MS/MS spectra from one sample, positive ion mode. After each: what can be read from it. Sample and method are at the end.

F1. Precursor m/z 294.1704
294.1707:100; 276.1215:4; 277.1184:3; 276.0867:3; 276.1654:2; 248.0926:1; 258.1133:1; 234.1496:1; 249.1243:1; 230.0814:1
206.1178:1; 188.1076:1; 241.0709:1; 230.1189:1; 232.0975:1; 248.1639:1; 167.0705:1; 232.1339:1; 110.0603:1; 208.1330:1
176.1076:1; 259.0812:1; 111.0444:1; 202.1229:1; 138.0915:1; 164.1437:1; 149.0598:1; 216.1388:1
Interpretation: Best ion formula, uncertain: C16H24NO4+. Retention time: 142 s.

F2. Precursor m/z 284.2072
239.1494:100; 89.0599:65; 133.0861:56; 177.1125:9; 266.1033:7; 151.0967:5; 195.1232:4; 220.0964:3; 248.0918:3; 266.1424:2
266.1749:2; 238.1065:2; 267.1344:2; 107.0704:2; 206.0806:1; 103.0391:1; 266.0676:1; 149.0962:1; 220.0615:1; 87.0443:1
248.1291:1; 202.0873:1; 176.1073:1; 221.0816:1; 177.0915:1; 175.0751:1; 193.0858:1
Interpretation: [M+NH4]+ of C12H26O6; best candidate, uncertain: 3,6,9,12,15-Pentaoxaheptadecan-1-ol, CCOCCOCCOCCOCCOCCO. Class: Organooxygen compounds. (p = 0.54). Retention time: 143 s.
Peak formulas, by exact mass: 89.0599: C4H9O2+; 133.0861: C6H13O3+; 151.0967: C6H15O4+; 195.1232: C8H19O5+; 239.1494: C10H23O6+
Candidates for C12H26O6 [M+NH4]+, with the chance of each: 3,6,9,12,15-Pentaoxaheptadecan-1-ol, CCOCCOCCOCCOCCOCCO, p=0.54; none of these, p=0.46

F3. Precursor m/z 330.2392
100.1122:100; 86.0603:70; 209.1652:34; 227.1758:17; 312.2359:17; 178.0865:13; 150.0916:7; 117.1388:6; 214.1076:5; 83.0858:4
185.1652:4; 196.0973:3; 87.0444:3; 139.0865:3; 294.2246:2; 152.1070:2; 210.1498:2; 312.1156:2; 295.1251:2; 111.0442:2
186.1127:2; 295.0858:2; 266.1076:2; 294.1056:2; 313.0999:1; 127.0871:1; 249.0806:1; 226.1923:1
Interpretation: Candidate ion formulas, none certain: C16H32N3O4+, score 0.51. If right, neutral C16H31N3O4, [M+H]+. If C16H32N3O4+: main product ions: 227.1758 C12H23N2O2+, 214.1076 C10H16NO4+, 209.1652 C12H21N2O+, 178.0865 C10H12NO2+, 150.0916 C9H12NO+, 117.1388 C6H17N2+, 100.1122 C6H14N+, 86.0603 C4H8NO+, 83.0858 C6H11+. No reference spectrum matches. Retention time: 146 s.

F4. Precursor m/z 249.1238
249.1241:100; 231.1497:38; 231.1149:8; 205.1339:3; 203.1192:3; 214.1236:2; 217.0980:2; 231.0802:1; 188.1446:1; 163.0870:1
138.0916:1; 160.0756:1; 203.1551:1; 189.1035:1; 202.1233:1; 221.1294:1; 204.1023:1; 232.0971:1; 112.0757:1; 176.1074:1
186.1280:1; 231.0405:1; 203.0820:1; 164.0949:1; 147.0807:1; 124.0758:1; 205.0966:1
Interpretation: The ion is C13H17N2O3+. Retention time: 148 s.

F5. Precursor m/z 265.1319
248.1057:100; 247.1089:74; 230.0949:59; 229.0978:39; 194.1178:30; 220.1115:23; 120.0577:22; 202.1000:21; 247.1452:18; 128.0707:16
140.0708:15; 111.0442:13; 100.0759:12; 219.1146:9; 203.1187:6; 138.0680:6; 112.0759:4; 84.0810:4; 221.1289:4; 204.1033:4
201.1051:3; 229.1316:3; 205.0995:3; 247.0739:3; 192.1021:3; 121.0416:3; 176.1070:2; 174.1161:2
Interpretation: Best ion formula, uncertain: C12H22KN2O2+. Another ion of the same compound would help confirm this. (p = 0.81). Retention time: 162 s.
Peak formulas, by exact mass: 84.0810: C5H10N+; 100.0759: C5H10NO+; 111.0442: C6H7O2+; 112.0759: C6H10NO+; 120.0577: C8H8O+•; 128.0707: C6H10NO2+; 138.0680: C6H13KN+; 140.0708: C7H10NO2+; 194.1178: C11H16NO2+; 202.1000: C11H17KN+; 230.0949: C12H17KNO+; 248.1057: C12H19KNO2+

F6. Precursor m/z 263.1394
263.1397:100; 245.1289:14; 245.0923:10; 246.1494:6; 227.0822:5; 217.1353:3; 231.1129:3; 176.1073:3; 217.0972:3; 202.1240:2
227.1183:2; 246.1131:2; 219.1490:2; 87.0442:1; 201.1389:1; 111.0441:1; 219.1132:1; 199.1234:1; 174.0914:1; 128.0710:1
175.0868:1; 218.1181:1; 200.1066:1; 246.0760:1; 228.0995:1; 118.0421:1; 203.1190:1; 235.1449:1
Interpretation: Best ion formula, uncertain: C14H19N2O3+. Possibly formed in the source. (p = 0.90). Retention time: 162 s.
Peak formulas, by exact mass: 87.0442: C4H7O2+; 111.0441: C6H7O2+; 128.0710: C6H10NO2+; 174.0914: C11H12NO+; 175.0868: C10H11N2O+; 176.1073: C11H14NO+; 199.1234: C13H15N2+; 200.1066: C13H14NO+; 201.1389: C13H17N2+; 203.1190: C12H15N2O+; 217.0972: C12H13N2O2+; 218.1181: C13H16NO2+; 219.1132: C12H15N2O2+; 219.1490: C13H19N2O+; 227.1183: C14H15N2O+; 231.1129: C13H15N2O2+; 235.1449: C13H19N2O2+; 245.1289: C14H17N2O2+; 246.1131: C14H16NO3+; 263.1397: C14H19N2O3+ precursor

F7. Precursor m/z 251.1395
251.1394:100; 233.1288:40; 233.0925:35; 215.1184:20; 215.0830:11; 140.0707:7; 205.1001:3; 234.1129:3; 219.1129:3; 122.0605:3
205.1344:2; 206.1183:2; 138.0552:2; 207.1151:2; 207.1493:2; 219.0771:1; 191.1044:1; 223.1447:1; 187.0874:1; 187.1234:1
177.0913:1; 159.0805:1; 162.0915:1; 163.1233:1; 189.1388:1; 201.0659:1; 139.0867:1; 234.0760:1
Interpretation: Ion C13H19N2O3+, likely [M+H]+ of C13H18N2O3; structure open. (p = 0.77). Retention time: 163 s.
Peak formulas, by exact mass: 122.0605: C7H8NO+; 138.0552: C7H8NO2+; 140.0707: C7H10NO2+; 205.1344: C12H17N2O+; 206.1183: C12H16NO2+; 215.1184: C13H15N2O+; 219.1129: C12H15N2O2+; 233.1288: C13H17N2O2+; 234.1129: C13H16NO3+; 251.1394: C13H19N2O3+ precursor

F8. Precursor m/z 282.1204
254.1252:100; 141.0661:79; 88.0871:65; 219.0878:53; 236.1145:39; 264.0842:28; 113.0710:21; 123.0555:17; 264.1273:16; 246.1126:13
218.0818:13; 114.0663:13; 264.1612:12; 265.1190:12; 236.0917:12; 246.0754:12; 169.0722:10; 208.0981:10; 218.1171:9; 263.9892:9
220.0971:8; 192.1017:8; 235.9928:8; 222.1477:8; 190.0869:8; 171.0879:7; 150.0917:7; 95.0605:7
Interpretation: Ion C11H16N5O4+, likely [M+H]+ of C11H15N5O4; structure open. (p = 0.83). Retention time: 163 s.
Peak formulas, by exact mass: 88.0871: C3H10N3+; 95.0605: C5H7N2+; 113.0710: C5H9N2O+; 114.0663: C4H8N3O+; 123.0555: C6H7N2O+; 141.0661: C6H9N2O2+; 150.0917: C9H12NO+; 169.0722: C6H9N4O2+; 171.0879: C6H11N4O2+; 219.0878: C10H11N4O2+; 236.1145: C10H14N5O2+; 246.0754: C11H10N4O3+•; 254.1252: C10H16N5O3+

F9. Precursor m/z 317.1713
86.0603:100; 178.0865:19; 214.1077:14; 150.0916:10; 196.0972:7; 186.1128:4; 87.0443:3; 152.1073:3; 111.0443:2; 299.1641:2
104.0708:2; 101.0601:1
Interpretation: [M+H]+ of C14H24N2O6; best candidate, uncertain: 4-{5-[(3-carboxypropyl)carbamoyl]pentanamido}butanoic acid, O=C(O)CCCNC(=O)CCCCC(=O)NCCCC(=O)O. Class: Carboxylic acids and derivatives. (p = 0.57). Retention time: 164 s.
Peak formulas, by exact mass: 86.0603: C4H8NO+; 150.0916: C9H12NO+; 196.0972: C10H14NO3+; 214.1077: C10H16NO4+
Candidates for C14H24N2O6 [M+H]+, with the chance of each: 4-{5-[(3-carboxypropyl)carbamoyl]pentanamido}butanoic acid, O=C(O)CCCNC(=O)CCCCC(=O)NCCCC(=O)O, p=0.57; none of these, p=0.43

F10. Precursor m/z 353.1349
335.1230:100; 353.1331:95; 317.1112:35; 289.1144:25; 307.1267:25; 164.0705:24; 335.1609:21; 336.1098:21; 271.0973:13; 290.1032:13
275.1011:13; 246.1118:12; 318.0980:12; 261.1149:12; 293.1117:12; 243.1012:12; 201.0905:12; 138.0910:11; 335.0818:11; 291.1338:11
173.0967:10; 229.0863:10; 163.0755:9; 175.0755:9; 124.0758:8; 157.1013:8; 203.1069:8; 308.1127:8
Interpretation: Best ion formula, uncertain: C16H21N2O7+. Retention time: 165 s.

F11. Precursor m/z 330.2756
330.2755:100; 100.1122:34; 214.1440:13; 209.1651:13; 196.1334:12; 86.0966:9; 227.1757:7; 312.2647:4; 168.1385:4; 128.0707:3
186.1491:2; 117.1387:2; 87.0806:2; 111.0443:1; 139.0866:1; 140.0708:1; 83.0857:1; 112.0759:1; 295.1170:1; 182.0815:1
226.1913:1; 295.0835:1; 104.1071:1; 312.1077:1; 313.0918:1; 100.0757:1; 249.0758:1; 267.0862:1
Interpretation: Ion C17H36N3O3+, likely [M+H]+ of C17H35N3O3; structure open. (p = 0.87). Retention time: 167 s.
Peak formulas, by exact mass: 86.0966: C5H12N+; 87.0806: C5H11O+; 100.1122: C6H14N+; 111.0443: C6H7O2+; 117.1387: C6H17N2+; 128.0707: C6H10NO2+; 139.0866: C7H11N2O+; 140.0708: C7H10NO2+; 168.1385: C10H18NO+; 186.1491: C10H20NO2+; 214.1440: C11H20NO3+; 227.1757: C12H23N2O2+; 312.2647: C17H34N3O2+; 330.2755: C17H36N3O3+ precursor

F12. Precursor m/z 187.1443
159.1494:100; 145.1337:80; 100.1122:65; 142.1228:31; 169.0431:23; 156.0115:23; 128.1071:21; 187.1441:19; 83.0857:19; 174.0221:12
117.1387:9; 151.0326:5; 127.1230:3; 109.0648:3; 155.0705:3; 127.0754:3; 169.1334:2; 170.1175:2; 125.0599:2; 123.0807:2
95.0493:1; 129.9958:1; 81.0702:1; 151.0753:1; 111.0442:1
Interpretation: [M+H]+ of C9H18N2O2; best candidate, uncertain: N-(6-formamidohexyl)acetamide, CC(=O)NCCCCCCNC=O. Class: Carboxylic acids and derivatives. (p = 0.64). Retention time: 167 s.
Peak formulas, by exact mass: 83.0857: C6H11+; 100.1122: C6H14N+; 117.1387: C6H17N2+; 128.1071: C7H14NO+; 142.1228: C8H16NO+; 145.1337: C7H17N2O+; 159.1494: C8H19N2O+; 187.1441: C9H19N2O2+ precursor
Candidates for C9H18N2O2 [M+H]+, with the chance of each: N-(6-formamidohexyl)acetamide, CC(=O)NCCCCCCNC=O, p=0.64; none of these, p=0.36

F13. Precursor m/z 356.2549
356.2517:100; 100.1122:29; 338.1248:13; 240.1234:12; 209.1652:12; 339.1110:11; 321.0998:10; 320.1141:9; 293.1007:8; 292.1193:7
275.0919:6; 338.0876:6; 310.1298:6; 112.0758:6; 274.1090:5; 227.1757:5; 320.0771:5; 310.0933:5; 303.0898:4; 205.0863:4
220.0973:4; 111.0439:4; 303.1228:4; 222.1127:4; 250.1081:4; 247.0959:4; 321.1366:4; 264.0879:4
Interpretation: Small ions: 112.0758 C6H10NO+, 111.0439 C6H7O2+, 100.1122 C6H14N+. Formula: undetermined. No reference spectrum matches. Retention time: 168 s.

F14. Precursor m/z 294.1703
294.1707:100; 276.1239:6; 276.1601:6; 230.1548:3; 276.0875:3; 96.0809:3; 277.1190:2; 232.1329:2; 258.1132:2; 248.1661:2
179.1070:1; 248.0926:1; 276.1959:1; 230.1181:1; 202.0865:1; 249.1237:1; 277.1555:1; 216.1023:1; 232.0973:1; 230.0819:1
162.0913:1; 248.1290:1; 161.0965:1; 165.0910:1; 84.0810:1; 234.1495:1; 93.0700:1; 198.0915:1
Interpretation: The ion is C16H24NO4+. (p = 1.00). Retention time: 169 s.
Peak formulas, by exact mass: 84.0810: C5H10N+; 93.0700: C7H9+; 96.0809: C6H10N+; 161.0965: C11H13O+; 162.0913: C10H12NO+; 165.0910: C10H13O2+; 179.1070: C11H15O2+; 198.0915: C13H12NO+; 216.1023: C13H14NO2+; 230.1181: C14H16NO2+; 230.1548: C15H20NO+; 232.0973: C13H14NO3+; 232.1329: C14H18NO2+; 234.1495: C14H20NO2+; 248.1290: C14H18NO3+; 276.1601: C16H22NO3+; 294.1707: C16H24NO4+ precursor

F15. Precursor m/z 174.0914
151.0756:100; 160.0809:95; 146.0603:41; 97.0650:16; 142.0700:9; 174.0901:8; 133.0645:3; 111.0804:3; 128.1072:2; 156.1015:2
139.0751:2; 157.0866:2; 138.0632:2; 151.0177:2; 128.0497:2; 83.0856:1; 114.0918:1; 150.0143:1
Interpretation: Best ion formula, uncertain: C11H12NO+. Another ion of the same compound would help confirm this. Much of the strong signal is not assigned to this ion. Retention time: 177 s.

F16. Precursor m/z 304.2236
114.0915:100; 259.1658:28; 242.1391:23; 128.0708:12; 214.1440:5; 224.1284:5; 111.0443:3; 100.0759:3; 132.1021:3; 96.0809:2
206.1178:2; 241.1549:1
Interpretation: Best ion formula, uncertain: C14H30N3O4+. (p = 0.54). Retention time: 181 s.
Peak formulas, by exact mass: 114.0915: C6H12NO+; 128.0708: C6H10NO2+; 214.1440: C11H20NO3+; 259.1658: C12H23N2O4+

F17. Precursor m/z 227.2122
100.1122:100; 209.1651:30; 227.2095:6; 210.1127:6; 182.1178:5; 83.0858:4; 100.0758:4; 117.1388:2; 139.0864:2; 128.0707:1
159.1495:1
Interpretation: Ion C13H27N2O+, likely [M+H]+ of C13H26N2O; structure open. (p = 0.82). Retention time: 187 s.
Peak formulas, by exact mass: 83.0858: C6H11+; 100.1122: C6H14N+; 227.2095: C13H27N2O+ precursor

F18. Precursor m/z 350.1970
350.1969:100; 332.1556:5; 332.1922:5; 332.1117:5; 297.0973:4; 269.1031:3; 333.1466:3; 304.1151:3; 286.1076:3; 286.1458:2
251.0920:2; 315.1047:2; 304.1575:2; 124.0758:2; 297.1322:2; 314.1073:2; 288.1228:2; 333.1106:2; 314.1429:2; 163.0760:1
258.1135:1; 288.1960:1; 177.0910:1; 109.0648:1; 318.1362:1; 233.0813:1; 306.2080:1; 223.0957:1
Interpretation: Likely metal adduct ion. (p = 0.51). Retention time: 188 s.

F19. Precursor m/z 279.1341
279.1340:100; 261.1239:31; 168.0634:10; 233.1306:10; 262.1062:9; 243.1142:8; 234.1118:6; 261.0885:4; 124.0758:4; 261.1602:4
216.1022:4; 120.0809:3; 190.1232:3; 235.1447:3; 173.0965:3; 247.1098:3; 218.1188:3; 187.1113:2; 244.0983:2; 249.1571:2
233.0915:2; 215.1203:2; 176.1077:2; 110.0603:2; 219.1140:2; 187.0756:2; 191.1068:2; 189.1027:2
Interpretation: The ion is C14H19N2O4+. Retention time: 190 s.

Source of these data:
Source given for the study: environmental samples
Mass spectrometer: Q Exactive
Preparation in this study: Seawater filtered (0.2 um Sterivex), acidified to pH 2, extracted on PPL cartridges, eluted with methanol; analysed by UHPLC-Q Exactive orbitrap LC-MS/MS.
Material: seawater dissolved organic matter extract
Setting: dark incubation experiment
Extract: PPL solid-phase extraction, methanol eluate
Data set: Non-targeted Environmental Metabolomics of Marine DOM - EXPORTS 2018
